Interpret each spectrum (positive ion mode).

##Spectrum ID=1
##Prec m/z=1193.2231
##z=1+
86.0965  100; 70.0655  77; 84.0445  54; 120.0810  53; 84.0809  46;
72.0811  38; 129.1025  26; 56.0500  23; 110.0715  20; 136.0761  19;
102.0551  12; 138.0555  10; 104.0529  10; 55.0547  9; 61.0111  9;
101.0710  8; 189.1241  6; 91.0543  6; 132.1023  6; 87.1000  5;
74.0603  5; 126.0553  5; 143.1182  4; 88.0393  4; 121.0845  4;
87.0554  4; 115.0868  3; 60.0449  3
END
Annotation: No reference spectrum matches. No confident formula. By mass alone: 138.0555 C7H8NO2+, 136.0761 C8H10NO+, 132.1023 C6H14NO2+, 129.1025 C6H13N2O+, 120.0810 C8H10N+, 110.0715 C5H8N3+, 102.0551 C4H8NO2+, 101.0710 C4H9N2O+, 91.0543 C7H7+, 86.0965 C5H12N+, 84.0809 C5H10N+, 84.0445 C4H6NO+, 72.0811 C4H10N+, 70.0655 C4H8N+, 56.0500 C3H6N+, 55.0547 C4H7+. Retention time: 4.1 min.

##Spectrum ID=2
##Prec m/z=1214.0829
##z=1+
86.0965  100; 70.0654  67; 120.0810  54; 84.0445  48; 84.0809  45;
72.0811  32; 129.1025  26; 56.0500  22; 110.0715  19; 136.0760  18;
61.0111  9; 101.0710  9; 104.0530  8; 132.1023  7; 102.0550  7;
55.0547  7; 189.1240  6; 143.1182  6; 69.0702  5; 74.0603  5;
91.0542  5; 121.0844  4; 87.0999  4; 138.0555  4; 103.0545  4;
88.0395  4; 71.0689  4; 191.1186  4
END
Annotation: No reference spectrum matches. No confident formula. By mass alone: 143.1182 C7H15N2O+, 136.0760 C8H10NO+, 132.1023 C6H14NO2+, 129.1025 C6H13N2O+, 120.0810 C8H10N+, 110.0715 C5H8N3+, 102.0550 C4H8NO2+, 101.0710 C4H9N2O+, 86.0965 C5H12N+, 84.0809 C5H10N+, 84.0445 C4H6NO+, 74.0603 C3H8NO+, 72.0811 C4H10N+, 70.0654 C4H8N+, 69.0702 C5H9+, 56.0500 C3H6N+, 55.0547 C4H7+. Retention time: 4.1 min.

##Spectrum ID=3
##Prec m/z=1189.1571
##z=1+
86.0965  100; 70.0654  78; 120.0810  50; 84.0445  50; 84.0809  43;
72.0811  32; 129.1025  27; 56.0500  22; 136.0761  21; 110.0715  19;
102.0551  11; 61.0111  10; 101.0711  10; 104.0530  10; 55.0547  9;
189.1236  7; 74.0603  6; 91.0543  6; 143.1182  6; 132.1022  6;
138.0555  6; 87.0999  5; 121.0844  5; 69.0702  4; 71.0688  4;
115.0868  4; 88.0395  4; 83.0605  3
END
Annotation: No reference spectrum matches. No confident formula. By mass alone: 143.1182 C7H15N2O+, 138.0555 C7H8NO2+, 136.0761 C8H10NO+, 132.1022 C6H14NO2+, 129.1025 C6H13N2O+, 120.0810 C8H10N+, 110.0715 C5H8N3+, 102.0551 C4H8NO2+, 101.0711 C4H9N2O+, 91.0543 C7H7+, 86.0965 C5H12N+, 84.0809 C5H10N+, 84.0445 C4H6NO+, 74.0603 C3H8NO+, 72.0811 C4H10N+, 70.0654 C4H8N+, 56.0500 C3H6N+, 55.0547 C4H7+. Retention time: 4.2 min.

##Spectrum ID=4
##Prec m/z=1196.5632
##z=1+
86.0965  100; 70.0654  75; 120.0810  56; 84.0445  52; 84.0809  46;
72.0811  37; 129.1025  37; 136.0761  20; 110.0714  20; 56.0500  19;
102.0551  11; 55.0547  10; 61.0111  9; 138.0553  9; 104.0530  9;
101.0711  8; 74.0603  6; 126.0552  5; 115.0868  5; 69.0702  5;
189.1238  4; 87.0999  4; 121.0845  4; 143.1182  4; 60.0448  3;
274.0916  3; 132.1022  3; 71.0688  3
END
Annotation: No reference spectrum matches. No confident formula. By mass alone: 138.0553 C7H8NO2+, 136.0761 C8H10NO+, 129.1025 C6H13N2O+, 126.0552 C6H8NO2+, 120.0810 C8H10N+, 110.0714 C5H8N3+, 102.0551 C4H8NO2+, 101.0711 C4H9N2O+, 86.0965 C5H12N+, 84.0809 C5H10N+, 84.0445 C4H6NO+, 74.0603 C3H8NO+, 72.0811 C4H10N+, 70.0654 C4H8N+, 56.0500 C3H6N+, 55.0547 C4H7+. Retention time: 4.2 min.

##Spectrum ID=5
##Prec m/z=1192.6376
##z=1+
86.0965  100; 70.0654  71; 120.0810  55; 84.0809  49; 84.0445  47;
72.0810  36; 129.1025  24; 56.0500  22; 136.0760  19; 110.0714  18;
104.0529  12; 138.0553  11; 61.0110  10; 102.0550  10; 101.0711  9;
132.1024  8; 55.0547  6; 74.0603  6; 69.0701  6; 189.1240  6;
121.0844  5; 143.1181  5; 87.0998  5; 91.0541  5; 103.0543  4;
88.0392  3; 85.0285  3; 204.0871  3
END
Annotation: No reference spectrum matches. No confident formula. By mass alone: 143.1181 C7H15N2O+, 138.0553 C7H8NO2+, 136.0760 C8H10NO+, 132.1024 C6H14NO2+, 129.1025 C6H13N2O+, 120.0810 C8H10N+, 110.0714 C5H8N3+, 102.0550 C4H8NO2+, 101.0711 C4H9N2O+, 86.0965 C5H12N+, 84.0809 C5H10N+, 84.0445 C4H6NO+, 74.0603 C3H8NO+, 72.0810 C4H10N+, 70.0654 C4H8N+, 69.0701 C5H9+, 56.0500 C3H6N+, 55.0547 C4H7+. Retention time: 4.2 min.

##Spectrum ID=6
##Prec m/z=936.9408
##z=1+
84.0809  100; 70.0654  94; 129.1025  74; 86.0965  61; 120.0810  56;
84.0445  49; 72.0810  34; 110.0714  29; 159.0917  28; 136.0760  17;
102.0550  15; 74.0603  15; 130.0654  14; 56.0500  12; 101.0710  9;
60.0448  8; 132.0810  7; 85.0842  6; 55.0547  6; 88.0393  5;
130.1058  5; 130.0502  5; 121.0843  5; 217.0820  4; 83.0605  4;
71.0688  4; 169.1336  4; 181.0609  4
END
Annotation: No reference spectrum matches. No confident formula. By mass alone: 159.0917 C10H11N2+, 136.0760 C8H10NO+, 132.0810 C9H10N+, 130.0654 C9H8N+, 129.1025 C6H13N2O+, 120.0810 C8H10N+, 110.0714 C5H8N3+, 102.0550 C4H8NO2+, 101.0710 C4H9N2O+, 86.0965 C5H12N+, 84.0809 C5H10N+, 84.0445 C4H6NO+, 74.0603 C3H8NO+, 72.0810 C4H10N+, 70.0654 C4H8N+, 60.0448 C2H6NO+, 56.0500 C3H6N+, 55.0547 C4H7+. Retention time: 4.2 min.

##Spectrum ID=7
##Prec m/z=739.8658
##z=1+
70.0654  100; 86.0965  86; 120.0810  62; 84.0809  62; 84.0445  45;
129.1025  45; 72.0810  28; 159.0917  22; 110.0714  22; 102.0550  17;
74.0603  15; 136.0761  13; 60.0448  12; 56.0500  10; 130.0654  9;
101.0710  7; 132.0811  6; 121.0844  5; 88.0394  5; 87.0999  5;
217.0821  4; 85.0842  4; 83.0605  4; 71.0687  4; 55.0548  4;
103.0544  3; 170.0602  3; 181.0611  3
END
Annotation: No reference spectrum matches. No confident formula. By mass alone: 159.0917 C10H11N2+, 136.0761 C8H10NO+, 132.0811 C9H10N+, 130.0654 C9H8N+, 129.1025 C6H13N2O+, 120.0810 C8H10N+, 110.0714 C5H8N3+, 102.0550 C4H8NO2+, 101.0710 C4H9N2O+, 88.0394 C3H6NO2+, 86.0965 C5H12N+, 84.0809 C5H10N+, 84.0445 C4H6NO+, 74.0603 C3H8NO+, 72.0810 C4H10N+, 70.0654 C4H8N+, 60.0448 C2H6NO+, 56.0500 C3H6N+. Retention time: 4.3 min.

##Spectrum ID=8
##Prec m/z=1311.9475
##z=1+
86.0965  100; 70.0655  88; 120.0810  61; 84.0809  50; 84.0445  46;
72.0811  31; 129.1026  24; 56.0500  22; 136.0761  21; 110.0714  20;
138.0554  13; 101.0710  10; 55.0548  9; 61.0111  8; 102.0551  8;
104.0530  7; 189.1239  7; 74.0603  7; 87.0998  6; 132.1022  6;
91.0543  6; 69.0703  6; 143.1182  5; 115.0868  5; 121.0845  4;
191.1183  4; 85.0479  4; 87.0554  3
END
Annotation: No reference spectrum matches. No confident formula. By mass alone: 143.1182 C7H15N2O+, 138.0554 C7H8NO2+, 136.0761 C8H10NO+, 132.1022 C6H14NO2+, 129.1026 C6H13N2O+, 120.0810 C8H10N+, 110.0714 C5H8N3+, 102.0551 C4H8NO2+, 101.0710 C4H9N2O+, 91.0543 C7H7+, 86.0965 C5H12N+, 84.0809 C5H10N+, 84.0445 C4H6NO+, 74.0603 C3H8NO+, 72.0811 C4H10N+, 70.0655 C4H8N+, 69.0703 C5H9+, 56.0500 C3H6N+, 55.0548 C4H7+. Retention time: 4.3 min.

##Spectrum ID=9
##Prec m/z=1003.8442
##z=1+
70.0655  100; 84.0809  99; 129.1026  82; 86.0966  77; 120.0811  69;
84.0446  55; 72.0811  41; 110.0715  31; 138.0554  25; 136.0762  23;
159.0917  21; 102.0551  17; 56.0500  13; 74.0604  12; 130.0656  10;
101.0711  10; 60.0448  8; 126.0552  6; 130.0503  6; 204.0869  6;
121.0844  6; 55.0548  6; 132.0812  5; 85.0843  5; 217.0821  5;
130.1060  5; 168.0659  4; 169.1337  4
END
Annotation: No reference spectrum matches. No confident formula. By mass alone: 159.0917 C10H11N2+, 138.0554 C7H8NO2+, 136.0762 C8H10NO+, 132.0812 C9H10N+, 130.0656 C9H8N+, 130.0503 C5H8NO3+, 129.1026 C6H13N2O+, 126.0552 C6H8NO2+, 120.0811 C8H10N+, 110.0715 C5H8N3+, 102.0551 C4H8NO2+, 101.0711 C4H9N2O+, 86.0966 C5H12N+, 84.0809 C5H10N+, 84.0446 C4H6NO+, 74.0604 C3H8NO+, 72.0811 C4H10N+, 70.0655 C4H8N+, 60.0448 C2H6NO+, 56.0500 C3H6N+, 55.0548 C4H7+. Retention time: 4.3 min.

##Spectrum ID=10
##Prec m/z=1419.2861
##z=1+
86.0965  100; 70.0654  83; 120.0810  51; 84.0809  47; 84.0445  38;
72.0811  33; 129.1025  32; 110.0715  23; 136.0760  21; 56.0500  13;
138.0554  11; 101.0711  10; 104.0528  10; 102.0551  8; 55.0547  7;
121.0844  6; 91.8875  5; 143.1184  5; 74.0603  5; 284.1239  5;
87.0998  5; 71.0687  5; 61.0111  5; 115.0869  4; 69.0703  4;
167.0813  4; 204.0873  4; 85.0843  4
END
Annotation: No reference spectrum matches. No confident formula. By mass alone: 143.1184 C7H15N2O+, 138.0554 C7H8NO2+, 136.0760 C8H10NO+, 129.1025 C6H13N2O+, 120.0810 C8H10N+, 110.0715 C5H8N3+, 102.0551 C4H8NO2+, 101.0711 C4H9N2O+, 86.0965 C5H12N+, 84.0809 C5H10N+, 84.0445 C4H6NO+, 74.0603 C3H8NO+, 72.0811 C4H10N+, 70.0654 C4H8N+, 56.0500 C3H6N+, 55.0547 C4H7+. Retention time: 4.4 min.

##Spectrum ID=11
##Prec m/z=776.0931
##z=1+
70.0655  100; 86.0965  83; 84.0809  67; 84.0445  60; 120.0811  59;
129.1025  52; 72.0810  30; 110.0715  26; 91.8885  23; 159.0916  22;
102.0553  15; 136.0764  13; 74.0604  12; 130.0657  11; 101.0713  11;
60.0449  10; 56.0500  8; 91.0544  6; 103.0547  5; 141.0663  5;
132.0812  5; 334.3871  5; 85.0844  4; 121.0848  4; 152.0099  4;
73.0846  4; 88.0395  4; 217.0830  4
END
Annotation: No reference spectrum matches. No confident formula. By mass alone: 159.0916 C10H11N2+, 130.0657 C9H8N+, 129.1025 C6H13N2O+, 120.0811 C8H10N+, 110.0715 C5H8N3+, 102.0553 C4H8NO2+, 101.0713 C4H9N2O+, 91.0544 C7H7+, 86.0965 C5H12N+, 84.0809 C5H10N+, 84.0445 C4H6NO+, 74.0604 C3H8NO+, 72.0810 C4H10N+, 70.0655 C4H8N+, 60.0449 C2H6NO+, 56.0500 C3H6N+. Retention time: 4.4 min.

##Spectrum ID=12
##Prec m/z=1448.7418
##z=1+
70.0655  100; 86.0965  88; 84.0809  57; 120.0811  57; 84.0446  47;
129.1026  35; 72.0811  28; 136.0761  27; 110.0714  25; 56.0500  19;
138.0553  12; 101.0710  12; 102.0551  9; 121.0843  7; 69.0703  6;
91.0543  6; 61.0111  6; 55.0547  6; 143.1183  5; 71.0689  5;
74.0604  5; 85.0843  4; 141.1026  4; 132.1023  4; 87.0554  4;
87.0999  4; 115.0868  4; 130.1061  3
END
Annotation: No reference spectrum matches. No confident formula. By mass alone: 143.1183 C7H15N2O+, 138.0553 C7H8NO2+, 136.0761 C8H10NO+, 129.1026 C6H13N2O+, 120.0811 C8H10N+, 110.0714 C5H8N3+, 102.0551 C4H8NO2+, 101.0710 C4H9N2O+, 91.0543 C7H7+, 86.0965 C5H12N+, 84.0809 C5H10N+, 84.0446 C4H6NO+, 72.0811 C4H10N+, 70.0655 C4H8N+, 69.0703 C5H9+, 56.0500 C3H6N+, 55.0547 C4H7+. Retention time: 4.4 min.

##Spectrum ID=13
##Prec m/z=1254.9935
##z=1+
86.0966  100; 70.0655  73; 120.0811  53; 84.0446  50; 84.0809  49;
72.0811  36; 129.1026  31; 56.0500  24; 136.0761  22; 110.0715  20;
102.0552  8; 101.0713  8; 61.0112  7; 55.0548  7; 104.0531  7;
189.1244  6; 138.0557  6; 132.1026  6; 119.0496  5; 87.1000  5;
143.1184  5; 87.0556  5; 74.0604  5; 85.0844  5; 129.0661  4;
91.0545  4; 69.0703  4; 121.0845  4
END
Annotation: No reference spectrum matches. No confident formula. By mass alone: 143.1184 C7H15N2O+, 136.0761 C8H10NO+, 132.1026 C6H14NO2+, 129.1026 C6H13N2O+, 120.0811 C8H10N+, 110.0715 C5H8N3+, 102.0552 C4H8NO2+, 101.0713 C4H9N2O+, 86.0966 C5H12N+, 84.0809 C5H10N+, 84.0446 C4H6NO+, 72.0811 C4H10N+, 70.0655 C4H8N+, 56.0500 C3H6N+. Retention time: 4.4 min.

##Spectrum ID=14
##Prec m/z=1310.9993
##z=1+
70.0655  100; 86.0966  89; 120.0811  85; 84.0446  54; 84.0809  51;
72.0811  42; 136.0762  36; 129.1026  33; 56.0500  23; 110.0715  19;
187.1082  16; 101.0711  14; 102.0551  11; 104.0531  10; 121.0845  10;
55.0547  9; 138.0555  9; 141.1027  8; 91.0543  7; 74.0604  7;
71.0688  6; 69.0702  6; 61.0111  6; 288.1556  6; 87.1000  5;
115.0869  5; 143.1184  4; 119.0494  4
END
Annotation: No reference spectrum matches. No confident formula. By mass alone: 141.1027 C7H13N2O+, 138.0555 C7H8NO2+, 136.0762 C8H10NO+, 129.1026 C6H13N2O+, 120.0811 C8H10N+, 110.0715 C5H8N3+, 102.0551 C4H8NO2+, 101.0711 C4H9N2O+, 91.0543 C7H7+, 86.0966 C5H12N+, 84.0809 C5H10N+, 84.0446 C4H6NO+, 74.0604 C3H8NO+, 72.0811 C4H10N+, 70.0655 C4H8N+, 69.0702 C5H9+, 56.0500 C3H6N+, 55.0547 C4H7+. Retention time: 4.5 min.

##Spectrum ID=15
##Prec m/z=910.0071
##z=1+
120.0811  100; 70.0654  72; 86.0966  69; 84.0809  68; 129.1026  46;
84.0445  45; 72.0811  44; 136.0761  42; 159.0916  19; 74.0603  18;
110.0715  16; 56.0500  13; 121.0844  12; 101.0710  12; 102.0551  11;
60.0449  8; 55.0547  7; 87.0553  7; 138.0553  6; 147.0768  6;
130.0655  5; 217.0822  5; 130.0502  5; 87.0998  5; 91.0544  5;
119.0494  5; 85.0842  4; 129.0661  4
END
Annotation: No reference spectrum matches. No confident formula. By mass alone: 159.0916 C10H11N2+, 147.0768 C5H11N2O3+, 138.0553 C7H8NO2+, 136.0761 C8H10NO+, 130.0655 C9H8N+, 129.1026 C6H13N2O+, 120.0811 C8H10N+, 110.0715 C5H8N3+, 102.0551 C4H8NO2+, 101.0710 C4H9N2O+, 87.0553 C3H7N2O+, 86.0966 C5H12N+, 84.0809 C5H10N+, 84.0445 C4H6NO+, 74.0603 C3H8NO+, 72.0811 C4H10N+, 70.0654 C4H8N+, 60.0449 C2H6NO+, 56.0500 C3H6N+, 55.0547 C4H7+. Retention time: 4.6 min.

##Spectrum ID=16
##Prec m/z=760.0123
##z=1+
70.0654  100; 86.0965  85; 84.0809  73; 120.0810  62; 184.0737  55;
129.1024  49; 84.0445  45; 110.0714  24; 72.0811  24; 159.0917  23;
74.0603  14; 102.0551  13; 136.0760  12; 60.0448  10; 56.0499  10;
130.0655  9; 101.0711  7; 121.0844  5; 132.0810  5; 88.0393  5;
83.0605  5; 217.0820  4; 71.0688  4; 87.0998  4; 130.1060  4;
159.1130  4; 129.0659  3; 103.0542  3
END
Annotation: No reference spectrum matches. No confident formula. By mass alone: 159.0917 C10H11N2+, 136.0760 C8H10NO+, 132.0810 C9H10N+, 130.0655 C9H8N+, 129.1024 C6H13N2O+, 120.0810 C8H10N+, 110.0714 C5H8N3+, 102.0551 C4H8NO2+, 101.0711 C4H9N2O+, 88.0393 C3H6NO2+, 86.0965 C5H12N+, 84.0809 C5H10N+, 84.0445 C4H6NO+, 74.0603 C3H8NO+, 72.0811 C4H10N+, 70.0654 C4H8N+, 60.0448 C2H6NO+, 56.0499 C3H6N+. Retention time: 4.7 min.

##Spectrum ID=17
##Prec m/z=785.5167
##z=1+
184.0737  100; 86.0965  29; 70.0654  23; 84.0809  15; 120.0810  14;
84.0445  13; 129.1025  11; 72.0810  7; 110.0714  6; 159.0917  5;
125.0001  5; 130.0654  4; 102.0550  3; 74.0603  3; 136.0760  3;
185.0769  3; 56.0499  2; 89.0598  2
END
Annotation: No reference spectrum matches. No confident formula. By mass alone: 159.0917 C10H11N2+, 129.1025 C6H13N2O+, 120.0810 C8H10N+, 110.0714 C5H8N3+, 86.0965 C5H12N+, 84.0809 C5H10N+, 84.0445 C4H6NO+, 72.0810 C4H10N+, 70.0654 C4H8N+. Retention time: 4.8 min.

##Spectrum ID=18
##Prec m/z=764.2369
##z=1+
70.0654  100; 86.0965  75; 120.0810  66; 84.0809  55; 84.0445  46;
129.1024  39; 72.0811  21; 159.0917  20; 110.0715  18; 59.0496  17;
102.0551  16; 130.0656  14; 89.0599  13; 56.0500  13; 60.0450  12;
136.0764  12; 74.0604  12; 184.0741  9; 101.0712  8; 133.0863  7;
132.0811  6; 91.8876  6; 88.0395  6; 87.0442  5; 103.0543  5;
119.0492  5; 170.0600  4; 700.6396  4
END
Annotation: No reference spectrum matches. No confident formula. By mass alone: 159.0917 C10H11N2+, 136.0764 C8H10NO+, 133.0863 C6H13O3+, 132.0811 C9H10N+, 130.0656 C9H8N+, 129.1024 C6H13N2O+, 120.0810 C8H10N+, 110.0715 C5H8N3+, 102.0551 C4H8NO2+, 101.0712 C4H9N2O+, 89.0599 C4H9O2+, 88.0395 C3H6NO2+, 87.0442 C4H7O2+, 86.0965 C5H12N+, 84.0809 C5H10N+, 84.0445 C4H6NO+, 74.0604 C3H8NO+, 72.0811 C4H10N+, 70.0654 C4H8N+, 60.0450 C2H6NO+, 59.0496 C3H7O+, 56.0500 C3H6N+. Retention time: 5.1 min.

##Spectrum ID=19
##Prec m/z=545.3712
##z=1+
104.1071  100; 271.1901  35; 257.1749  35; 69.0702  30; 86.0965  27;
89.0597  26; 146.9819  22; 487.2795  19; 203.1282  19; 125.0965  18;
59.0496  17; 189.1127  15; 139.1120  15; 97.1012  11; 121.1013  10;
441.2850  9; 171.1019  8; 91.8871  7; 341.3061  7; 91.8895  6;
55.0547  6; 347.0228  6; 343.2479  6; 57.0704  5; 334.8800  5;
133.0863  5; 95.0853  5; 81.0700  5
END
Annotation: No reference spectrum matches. No confident formula. By mass alone: 171.1019 C9H15O3+, 139.1120 C9H15O+, 133.0863 C6H13O3+, 125.0965 C8H13O+, 121.1013 C9H13+, 104.1071 C5H14NO+, 97.1012 C7H13+, 95.0853 C7H11+, 89.0597 C4H9O2+, 86.0965 C5H12N+, 81.0700 C6H9+, 69.0702 C5H9+, 59.0496 C3H7O+, 57.0704 C4H9+, 55.0547 C4H7+. Retention time: 5.7 min.

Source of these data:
Sample origin: Homo sapiens
Instrument: Q Exactive
Study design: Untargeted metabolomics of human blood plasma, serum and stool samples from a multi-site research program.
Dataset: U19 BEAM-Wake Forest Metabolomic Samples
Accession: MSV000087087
